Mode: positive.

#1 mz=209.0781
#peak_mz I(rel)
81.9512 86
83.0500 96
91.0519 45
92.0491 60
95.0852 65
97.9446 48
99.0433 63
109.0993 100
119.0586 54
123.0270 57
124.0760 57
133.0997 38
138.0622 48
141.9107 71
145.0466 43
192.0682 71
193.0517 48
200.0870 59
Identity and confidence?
Tentative composition C9H14NaO4+. Some main peaks are unassigned, so the spectrum may be mixed. Retention time: 10.5 min.

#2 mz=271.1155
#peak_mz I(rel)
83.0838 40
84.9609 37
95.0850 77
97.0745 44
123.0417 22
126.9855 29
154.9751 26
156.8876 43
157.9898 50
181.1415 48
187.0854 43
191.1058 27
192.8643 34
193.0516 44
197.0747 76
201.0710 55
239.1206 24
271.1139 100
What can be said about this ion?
Fragments with one fitting formula: 95.0850 C7H11+. No confident formula. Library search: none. Retention time: 10.7 min.

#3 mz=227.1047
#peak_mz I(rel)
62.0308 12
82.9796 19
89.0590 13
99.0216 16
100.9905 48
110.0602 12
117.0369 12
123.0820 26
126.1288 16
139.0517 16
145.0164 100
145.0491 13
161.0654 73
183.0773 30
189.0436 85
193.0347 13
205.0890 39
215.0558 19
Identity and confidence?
Fragments with one fitting formula: 110.0602 C6H8NO+, 89.0590 C4H9O2+. No confident formula. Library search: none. Retention time: 10.8 min.

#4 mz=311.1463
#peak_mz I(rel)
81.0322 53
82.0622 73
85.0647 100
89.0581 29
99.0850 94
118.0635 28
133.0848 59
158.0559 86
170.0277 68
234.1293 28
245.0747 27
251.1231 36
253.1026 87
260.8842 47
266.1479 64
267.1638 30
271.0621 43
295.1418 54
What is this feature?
Fragments with one fitting formula: 85.0647 C5H9O+. No confident formula. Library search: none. Retention time: 10.8 min.

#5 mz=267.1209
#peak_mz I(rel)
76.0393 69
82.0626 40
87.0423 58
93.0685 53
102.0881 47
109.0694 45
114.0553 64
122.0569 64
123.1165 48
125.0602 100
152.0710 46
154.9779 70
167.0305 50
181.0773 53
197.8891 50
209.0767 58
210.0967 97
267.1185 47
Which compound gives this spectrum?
Fragments with one fitting formula: 125.0602 C7H9O2+, 123.1165 C9H15+, 114.0553 C5H8NO2+, 76.0393 C2H6NO2+. No confident formula. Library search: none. Retention time: 10.9 min.

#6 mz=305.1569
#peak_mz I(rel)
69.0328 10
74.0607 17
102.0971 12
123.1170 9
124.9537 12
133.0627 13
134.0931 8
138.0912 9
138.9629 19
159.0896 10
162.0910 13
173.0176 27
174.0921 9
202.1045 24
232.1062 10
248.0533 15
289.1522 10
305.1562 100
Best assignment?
Fragments with one fitting formula: 138.0912 C8H12NO+, 123.1170 C9H15+, 74.0607 C3H8NO+. No confident formula. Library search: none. Retention time: 10.9 min.

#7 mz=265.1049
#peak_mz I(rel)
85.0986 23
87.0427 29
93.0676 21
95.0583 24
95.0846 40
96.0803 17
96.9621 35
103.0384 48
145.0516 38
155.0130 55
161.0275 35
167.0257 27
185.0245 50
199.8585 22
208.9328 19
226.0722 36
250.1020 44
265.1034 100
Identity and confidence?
Fragments with one fitting formula: 103.0384 C4H7O3+, 96.0803 C6H10N+, 95.0846 C7H11+. No confident formula. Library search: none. Retention time: 10.9 min.

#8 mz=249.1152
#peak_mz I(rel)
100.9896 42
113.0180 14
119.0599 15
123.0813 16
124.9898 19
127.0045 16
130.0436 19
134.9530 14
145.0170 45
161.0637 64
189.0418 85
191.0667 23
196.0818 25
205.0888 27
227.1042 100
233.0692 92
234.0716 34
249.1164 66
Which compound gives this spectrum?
Fragments with one fitting formula: 119.0599 C7H7N2+. No confident formula. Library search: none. Retention time: 11.1 min.

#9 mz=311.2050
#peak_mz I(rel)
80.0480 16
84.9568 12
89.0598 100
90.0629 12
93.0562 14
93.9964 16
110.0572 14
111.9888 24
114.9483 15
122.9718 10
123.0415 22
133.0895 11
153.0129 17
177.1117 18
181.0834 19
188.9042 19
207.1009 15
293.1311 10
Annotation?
Fragments with one fitting formula: 89.0598 C4H9O2+. Possible markers: 89.0598 (polyethylene glycol unit). No confident formula. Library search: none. Retention time: 11.1 min.

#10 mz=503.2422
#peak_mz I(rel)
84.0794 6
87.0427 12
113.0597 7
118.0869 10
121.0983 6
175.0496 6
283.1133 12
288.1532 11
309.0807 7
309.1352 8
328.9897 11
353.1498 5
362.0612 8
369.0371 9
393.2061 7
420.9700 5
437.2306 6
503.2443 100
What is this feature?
Fragments with one fitting formula: 118.0869 C5H12NO2+, 113.0597 C6H9O2+. No confident formula. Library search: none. Retention time: 11.1 min.

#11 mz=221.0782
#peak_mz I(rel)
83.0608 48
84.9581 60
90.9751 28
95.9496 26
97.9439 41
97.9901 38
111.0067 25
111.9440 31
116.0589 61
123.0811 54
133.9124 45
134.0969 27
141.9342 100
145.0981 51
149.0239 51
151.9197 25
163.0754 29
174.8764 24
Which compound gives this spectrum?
Fragments with one fitting formula: 123.0811 C8H11O+, 111.0067 C5H3O3+, 83.0608 C4H7N2+. No confident formula. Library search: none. Retention time: 11.2 min.

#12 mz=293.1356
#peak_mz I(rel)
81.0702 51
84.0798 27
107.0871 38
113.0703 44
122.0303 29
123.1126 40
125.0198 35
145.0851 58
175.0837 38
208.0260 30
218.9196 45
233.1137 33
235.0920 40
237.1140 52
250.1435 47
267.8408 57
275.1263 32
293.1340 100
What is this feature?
Losses from the precursor: C2H4O2 to 233.1137. Fragments with one fitting formula: 113.0703 C5H9N2O+, 84.0798 C5H10N+, 81.0702 C6H9+. Possible markers: 84.0798 (lysine or pipecolate immonium). No confident formula. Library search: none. Retention time: 11.2 min.

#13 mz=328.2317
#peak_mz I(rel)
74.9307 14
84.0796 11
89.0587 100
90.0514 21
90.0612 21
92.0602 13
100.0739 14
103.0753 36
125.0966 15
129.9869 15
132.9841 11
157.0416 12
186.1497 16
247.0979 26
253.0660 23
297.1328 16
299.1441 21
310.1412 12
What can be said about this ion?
Tentative composition C14H34NO7+. This spectrum alone may not be enough to confirm it. Retention time: 11.2 min.

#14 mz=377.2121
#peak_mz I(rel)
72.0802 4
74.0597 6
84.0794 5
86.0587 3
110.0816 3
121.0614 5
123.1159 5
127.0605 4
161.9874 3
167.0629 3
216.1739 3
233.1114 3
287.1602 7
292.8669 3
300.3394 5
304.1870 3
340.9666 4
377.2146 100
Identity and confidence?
Fragments with one fitting formula: 123.1159 C9H15+, 74.0597 C3H8NO+, 72.0802 C4H10N+. No confident formula. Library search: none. Retention time: 11.3 min.

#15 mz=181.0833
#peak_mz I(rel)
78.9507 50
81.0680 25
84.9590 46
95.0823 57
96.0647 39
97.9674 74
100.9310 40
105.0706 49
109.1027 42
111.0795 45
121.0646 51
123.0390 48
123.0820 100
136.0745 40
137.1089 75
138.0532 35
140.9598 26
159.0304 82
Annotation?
Losses from the precursor: C3H2O3 to 95.0823. No confident formula. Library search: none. Retention time: 11.3 min.

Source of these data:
Source: Homo sapiens
Acquired on: 6540 Q-TOF LC/MS
Treatment: unstimulated control
Time: 16 h
Material: MAIT cells (CD161+ TCR Va7.2+), intracellular extract
Study: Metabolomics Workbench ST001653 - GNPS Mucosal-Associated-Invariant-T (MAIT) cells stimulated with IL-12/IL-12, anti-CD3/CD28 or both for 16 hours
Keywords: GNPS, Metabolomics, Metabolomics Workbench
